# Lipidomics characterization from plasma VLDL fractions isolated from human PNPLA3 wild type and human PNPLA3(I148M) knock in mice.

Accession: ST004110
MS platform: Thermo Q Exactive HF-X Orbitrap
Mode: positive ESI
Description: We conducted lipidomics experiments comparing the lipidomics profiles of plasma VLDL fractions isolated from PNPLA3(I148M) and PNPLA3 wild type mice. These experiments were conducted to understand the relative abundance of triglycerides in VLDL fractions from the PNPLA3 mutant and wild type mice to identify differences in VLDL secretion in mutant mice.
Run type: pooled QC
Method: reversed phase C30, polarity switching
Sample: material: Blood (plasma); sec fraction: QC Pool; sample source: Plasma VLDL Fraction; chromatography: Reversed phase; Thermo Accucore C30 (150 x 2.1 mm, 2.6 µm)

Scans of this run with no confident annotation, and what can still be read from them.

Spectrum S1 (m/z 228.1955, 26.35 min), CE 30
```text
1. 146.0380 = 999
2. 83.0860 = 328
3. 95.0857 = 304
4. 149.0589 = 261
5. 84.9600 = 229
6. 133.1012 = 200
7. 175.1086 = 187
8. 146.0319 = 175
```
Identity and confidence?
Ion formula probably C13H26NO2+. The spectrum may be mixed.

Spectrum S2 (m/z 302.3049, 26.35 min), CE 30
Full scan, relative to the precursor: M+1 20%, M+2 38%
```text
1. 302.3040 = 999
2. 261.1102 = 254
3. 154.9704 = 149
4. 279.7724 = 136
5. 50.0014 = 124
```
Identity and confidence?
Ion formula probably C18H40NO2+.

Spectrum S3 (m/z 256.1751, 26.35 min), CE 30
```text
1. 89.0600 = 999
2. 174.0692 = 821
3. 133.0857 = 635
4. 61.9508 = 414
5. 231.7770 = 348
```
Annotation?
Tentatively pentaethylene glycol, OCCOCCOCCOCCOCCO (C10H22O6, [M+NH4]+). This ion alone may not settle the call. Estimated probability 0.51. The spectrum may be mixed.
Peak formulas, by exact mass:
m/z 89.0600 C4H9O2+
m/z 133.0857 C6H13O3+

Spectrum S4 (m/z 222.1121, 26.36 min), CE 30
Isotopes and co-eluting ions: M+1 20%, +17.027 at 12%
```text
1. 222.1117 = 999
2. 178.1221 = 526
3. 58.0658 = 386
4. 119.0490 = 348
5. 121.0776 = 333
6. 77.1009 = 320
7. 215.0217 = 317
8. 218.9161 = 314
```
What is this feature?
Ion formula probably C12H16NO3+.

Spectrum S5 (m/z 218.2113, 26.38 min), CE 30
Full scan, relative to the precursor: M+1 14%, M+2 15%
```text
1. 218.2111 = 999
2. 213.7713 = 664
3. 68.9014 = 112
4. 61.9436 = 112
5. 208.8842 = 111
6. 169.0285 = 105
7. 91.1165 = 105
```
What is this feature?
Ion formula probably C12H28NO2+.

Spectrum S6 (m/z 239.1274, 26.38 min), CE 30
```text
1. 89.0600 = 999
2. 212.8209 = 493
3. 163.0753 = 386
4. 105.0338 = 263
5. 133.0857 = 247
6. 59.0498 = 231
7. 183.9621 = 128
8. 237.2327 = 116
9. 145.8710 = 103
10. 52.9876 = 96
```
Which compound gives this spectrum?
Likely formula C13H18O4 ([M+H]+, ion C13H19O4+). This scan alone may not settle the call. Estimated probability 0.92. The spectrum may be mixed.
Ranked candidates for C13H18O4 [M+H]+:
2-[2-(2-methoxyethoxy)ethoxy]-1-phenylethanone, COCCOCCOCC(=O)c1ccccc1: 12%
1-(2-hydroxypropoxy)propan-2-yl benzoate, CC(O)COCC(C)OC(=O)c1ccccc1: 8%
none of these: 80%
Peak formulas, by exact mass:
m/z 59.0498 C3H7O+
m/z 89.0600 C4H9O2+
m/z 105.0338 C7H5O+
m/z 133.0857 C6H13O3+
m/z 163.0753 C10H11O2+

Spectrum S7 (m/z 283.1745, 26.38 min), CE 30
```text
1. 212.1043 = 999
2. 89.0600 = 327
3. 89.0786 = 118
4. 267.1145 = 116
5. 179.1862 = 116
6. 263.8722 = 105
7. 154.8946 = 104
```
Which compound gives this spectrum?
Ion formula probably C12H27O7+. This scan alone may not settle the call. The spectrum may be mixed.

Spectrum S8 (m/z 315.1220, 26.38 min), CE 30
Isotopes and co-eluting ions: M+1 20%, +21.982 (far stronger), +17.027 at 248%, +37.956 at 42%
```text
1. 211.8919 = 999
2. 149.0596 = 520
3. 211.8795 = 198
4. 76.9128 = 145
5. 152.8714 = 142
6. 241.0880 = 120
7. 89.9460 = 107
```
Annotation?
Ion formula probably C18H19O5+. This ion alone may not settle the call. Some main peaks are unassigned, so the spectrum may be mixed.
